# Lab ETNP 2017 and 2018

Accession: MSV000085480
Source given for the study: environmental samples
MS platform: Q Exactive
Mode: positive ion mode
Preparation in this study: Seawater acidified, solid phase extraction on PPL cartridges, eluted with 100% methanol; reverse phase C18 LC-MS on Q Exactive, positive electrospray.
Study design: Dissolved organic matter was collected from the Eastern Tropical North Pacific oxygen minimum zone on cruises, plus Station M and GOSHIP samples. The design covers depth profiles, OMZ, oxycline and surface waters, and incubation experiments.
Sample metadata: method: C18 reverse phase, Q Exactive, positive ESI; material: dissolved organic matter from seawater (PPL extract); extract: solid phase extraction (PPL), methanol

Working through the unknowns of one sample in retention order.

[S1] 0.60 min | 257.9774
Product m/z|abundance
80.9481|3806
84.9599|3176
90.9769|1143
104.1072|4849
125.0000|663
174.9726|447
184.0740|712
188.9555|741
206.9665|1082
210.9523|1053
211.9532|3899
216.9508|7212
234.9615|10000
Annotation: Reads as inorganic or metal-containing ion. (p = 0.80)

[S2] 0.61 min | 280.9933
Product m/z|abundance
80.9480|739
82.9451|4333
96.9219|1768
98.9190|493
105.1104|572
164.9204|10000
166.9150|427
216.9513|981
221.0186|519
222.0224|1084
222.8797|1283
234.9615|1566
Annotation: Reads as inorganic or metal-containing ion. (p = 0.80)

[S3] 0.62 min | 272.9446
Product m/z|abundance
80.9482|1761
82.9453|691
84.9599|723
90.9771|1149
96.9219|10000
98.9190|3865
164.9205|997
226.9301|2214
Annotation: Reads as inorganic or metal-containing ion. (p = 0.80)

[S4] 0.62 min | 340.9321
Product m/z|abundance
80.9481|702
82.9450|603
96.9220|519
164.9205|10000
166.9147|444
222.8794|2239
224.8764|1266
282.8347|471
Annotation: Reads as inorganic or metal-containing ion. (p = 0.80)

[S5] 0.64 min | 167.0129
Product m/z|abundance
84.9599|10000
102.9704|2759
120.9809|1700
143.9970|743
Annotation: Reads as inorganic or metal-containing ion. (p = 0.80)

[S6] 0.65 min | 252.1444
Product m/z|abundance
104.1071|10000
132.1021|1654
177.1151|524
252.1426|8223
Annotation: Low-mass fragments fit 132.1021 C6H14NO2+, 104.1071 C5H14NO+. Possible markers: 104.1071 (choline). Tentative formulas, best first: C10H22NO6+, score 0.67. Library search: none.

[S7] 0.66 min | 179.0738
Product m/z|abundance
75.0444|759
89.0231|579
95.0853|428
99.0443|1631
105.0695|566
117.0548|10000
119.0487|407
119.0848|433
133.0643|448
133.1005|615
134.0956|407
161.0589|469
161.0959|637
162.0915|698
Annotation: Ion C7H15O3S+, likely [M]+ of C7H15O3S; structure open. (p = 0.83).
Candidates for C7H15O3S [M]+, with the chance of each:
(4-carboxy-3-hydroxybutyl)-dimethylsulfanium, C[S+](C)CCC(O)CC(=O)O: 40%
COC(=O)C(O)CC[S+](C)C (in silico): 3%
something else: 57%
Peak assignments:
117.0548 C5H9O3+ (C2H6S lost)
99.0443 C5H7O2+ (C2H8OS lost)
95.0853 C7H11+ (H4O3S lost)
89.0231 C3H5O3+ (C4H10S lost)
75.0444 C3H7O2+ (C4H8OS lost)

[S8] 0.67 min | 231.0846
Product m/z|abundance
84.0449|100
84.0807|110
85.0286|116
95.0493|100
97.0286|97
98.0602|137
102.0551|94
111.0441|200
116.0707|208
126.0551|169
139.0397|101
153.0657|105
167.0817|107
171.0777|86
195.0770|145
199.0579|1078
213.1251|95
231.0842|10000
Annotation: Losses from the precursor: CH4O to 199.0579. Low-mass fragments fit 167.0817 C8H11N2O2+, 153.0657 C7H9N2O2+, 126.0551 C6H8NO2+, 111.0441 C6H7O2+, 102.0551 C4H8NO2+, 98.0602 C5H8NO+, 97.0286 C5H5O2+, 95.0493 C6H7O+, 85.0286 C4H5O2+, 84.0807 C5H10N+, 84.0449 C4H6NO+. No confident formula. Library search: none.

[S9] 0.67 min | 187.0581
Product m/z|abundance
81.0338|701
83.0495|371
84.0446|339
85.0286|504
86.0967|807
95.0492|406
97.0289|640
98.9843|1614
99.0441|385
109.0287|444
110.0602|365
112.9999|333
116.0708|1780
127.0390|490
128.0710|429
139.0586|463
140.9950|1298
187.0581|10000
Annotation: Low-mass fragments fit 110.0602 C6H8NO+, 84.0446 C4H6NO+. Possible markers: 84.0446 (glutamate or glutamine fragment). No confident formula. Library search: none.

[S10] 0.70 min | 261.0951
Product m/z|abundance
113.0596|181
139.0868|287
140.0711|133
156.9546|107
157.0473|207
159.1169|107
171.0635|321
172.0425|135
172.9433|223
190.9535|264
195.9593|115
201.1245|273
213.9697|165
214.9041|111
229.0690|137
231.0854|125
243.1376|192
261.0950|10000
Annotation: Losses from the precursor: CH2O to 231.0854, CH4O to 229.0690. Low-mass fragments fit 159.1169 C12H15+, 140.0711 C7H10NO2+, 139.0868 C7H11N2O+, 113.0596 C6H9O2+. No confident formula. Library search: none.

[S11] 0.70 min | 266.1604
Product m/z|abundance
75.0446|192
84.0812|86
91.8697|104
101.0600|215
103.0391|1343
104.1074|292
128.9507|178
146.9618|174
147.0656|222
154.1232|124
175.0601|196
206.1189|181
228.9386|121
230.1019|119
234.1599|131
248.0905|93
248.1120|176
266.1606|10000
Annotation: Losses from the precursor: C6H10O5 to 104.1074. Low-mass fragments fit 147.0656 C6H11O4+, 104.1074 C5H14NO+, 103.0391 C4H7O3+, 101.0600 C5H9O2+, 84.0812 C5H10N+, 75.0446 C3H7O2+. Possible markers: 104.1074 (choline). Tentative formulas, best first: C11H24NO6+, score 0.28. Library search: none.

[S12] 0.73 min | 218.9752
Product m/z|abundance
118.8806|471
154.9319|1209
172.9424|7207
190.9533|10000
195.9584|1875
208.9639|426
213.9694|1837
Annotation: Reads as inorganic or metal-containing ion. (p = 0.80)

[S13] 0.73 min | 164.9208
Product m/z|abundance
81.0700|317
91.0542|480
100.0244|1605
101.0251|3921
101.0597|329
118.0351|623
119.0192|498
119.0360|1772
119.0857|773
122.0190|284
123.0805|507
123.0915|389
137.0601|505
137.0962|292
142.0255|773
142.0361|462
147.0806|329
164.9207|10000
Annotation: No confident formula. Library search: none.

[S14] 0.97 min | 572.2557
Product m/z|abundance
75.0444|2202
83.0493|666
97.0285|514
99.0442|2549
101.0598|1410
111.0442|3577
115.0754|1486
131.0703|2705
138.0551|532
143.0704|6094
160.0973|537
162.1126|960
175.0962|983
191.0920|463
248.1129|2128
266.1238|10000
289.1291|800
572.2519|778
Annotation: Tentative composition C23H42NO15+. (p = 0.67).
Peak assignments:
572.2519 C23H42NO15+ precursor
289.1291 C13H21O7+
266.1238 C10H20NO7+
248.1129 C10H18NO6+
191.0920 C8H15O5+
175.0962 C8H15O4+
162.1126 C7H16NO3+
160.0973 C7H14NO3+
143.0704 C7H11O3+
138.0551 C7H8NO2+
131.0703 C6H11O3+
115.0754 C6H11O2+
111.0442 C6H7O2+
101.0598 C5H9O2+
99.0442 C5H7O2+
97.0285 C5H5O2+
83.0493 C5H7O+
75.0444 C3H7O2+

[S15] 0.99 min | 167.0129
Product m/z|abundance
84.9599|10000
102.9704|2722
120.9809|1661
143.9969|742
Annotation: Reads as inorganic or metal-containing ion. (p = 0.80)

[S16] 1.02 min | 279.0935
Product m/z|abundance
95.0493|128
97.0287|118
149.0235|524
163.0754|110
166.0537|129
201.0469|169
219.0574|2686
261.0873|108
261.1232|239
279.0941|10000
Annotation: Tentative composition C18H16OP+.

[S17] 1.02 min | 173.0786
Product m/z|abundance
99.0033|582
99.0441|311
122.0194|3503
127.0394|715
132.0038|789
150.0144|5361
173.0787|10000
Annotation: Tentative composition C6H14NaO4+.

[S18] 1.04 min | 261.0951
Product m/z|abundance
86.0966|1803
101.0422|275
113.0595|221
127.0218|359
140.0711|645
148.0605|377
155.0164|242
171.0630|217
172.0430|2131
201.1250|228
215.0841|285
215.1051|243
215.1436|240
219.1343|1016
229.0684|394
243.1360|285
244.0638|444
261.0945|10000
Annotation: Losses from the precursor: CH4O to 229.0684. Low-mass fragments fit 140.0711 C7H10NO2+, 113.0595 C6H9O2+, 86.0966 C5H12N+. Possible markers: 86.0966 (leucine or isoleucine immonium). No confident formula. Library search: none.

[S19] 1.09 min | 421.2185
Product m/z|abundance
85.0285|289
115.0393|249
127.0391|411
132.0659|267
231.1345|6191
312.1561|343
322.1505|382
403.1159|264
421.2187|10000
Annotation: Low-mass fragments fit 127.0391 C6H7O3+. Tentative formulas, best first: C18H33N2O9+, score 0.49. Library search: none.

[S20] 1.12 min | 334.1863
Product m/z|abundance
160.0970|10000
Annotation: Tentative composition C15H28NO7+. This scan alone may not settle the call. (p = 0.87).
Peak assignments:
160.0970 C7H14NO3+ (C8H14O4 lost)

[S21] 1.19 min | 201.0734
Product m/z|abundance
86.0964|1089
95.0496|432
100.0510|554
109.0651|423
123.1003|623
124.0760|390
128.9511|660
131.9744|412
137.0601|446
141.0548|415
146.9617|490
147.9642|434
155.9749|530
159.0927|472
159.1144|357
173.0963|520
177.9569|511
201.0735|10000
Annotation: Low-mass fragments fit 124.0760 C7H10NO+, 100.0510 C3H6N3O+. No confident formula. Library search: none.

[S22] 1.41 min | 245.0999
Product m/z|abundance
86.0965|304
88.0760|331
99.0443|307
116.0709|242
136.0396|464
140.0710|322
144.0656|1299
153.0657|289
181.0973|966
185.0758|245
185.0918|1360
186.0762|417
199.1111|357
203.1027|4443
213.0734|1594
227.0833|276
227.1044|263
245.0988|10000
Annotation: Tentative composition C9H18NaO6+. This scan alone may not settle the call.

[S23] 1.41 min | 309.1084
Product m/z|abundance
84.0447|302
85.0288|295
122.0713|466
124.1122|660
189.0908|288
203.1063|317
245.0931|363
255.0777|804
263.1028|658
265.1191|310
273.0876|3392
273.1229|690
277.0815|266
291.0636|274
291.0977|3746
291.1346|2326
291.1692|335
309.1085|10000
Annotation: Ion C14H17N2O6+, likely [M+H]+ of C14H16N2O6; structure open. (p = 0.79).
Peak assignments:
309.1085 C14H17N2O6+ precursor
291.0977 C14H15N2O5+ (H2O lost)
277.0815 C13H13N2O5+ (CH4O lost)
273.0876 C14H13N2O4+ (2 H2O lost)
265.1191 C13H17N2O4+ (CO2 lost)
263.1028 C13H15N2O4+ (CH2O2 lost)
245.0931 C13H13N2O3+ (CH2O2 + H2O lost)
203.1063 C13H15O2+ (CH2N2O4 lost)
189.0908 C12H13O2+ (C2H4N2O4 lost)
124.1122 C8H14N+ (C6H3NO6 lost)
85.0288 C4H5O2+
84.0447 C4H6NO+

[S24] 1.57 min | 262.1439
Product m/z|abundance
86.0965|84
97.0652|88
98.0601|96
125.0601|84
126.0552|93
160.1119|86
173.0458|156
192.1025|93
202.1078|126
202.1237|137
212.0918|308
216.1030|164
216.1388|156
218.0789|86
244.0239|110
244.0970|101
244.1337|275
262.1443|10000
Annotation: The ion is C15H20NO3+. (p = 0.98).
Peak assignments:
262.1443 C15H20NO3+ precursor
244.1337 C15H18NO2+ (H2O lost)
216.1388 C14H18NO+ (CH2O2 lost)
216.1030 C13H14NO2+ (C2H6O lost)
202.1237 C13H16NO+ (C2H4O2 lost)
192.1025 C11H14NO2+ (C4H6O lost)
160.1119 C11H14N+ (C4H6O3 lost)
126.0552 C6H8NO2+ (C9H12O lost)
125.0601 C7H9O2+ (C8H11NO lost)
98.0601 C5H8NO+ (C10H12O2 lost)
97.0652 C6H9O+ (C9H11NO2 lost)
86.0965 C5H12N+ (C10H8O3 lost)

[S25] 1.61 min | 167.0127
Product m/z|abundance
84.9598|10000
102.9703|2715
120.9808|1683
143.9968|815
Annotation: Reads as inorganic or metal-containing ion. (p = 0.80)
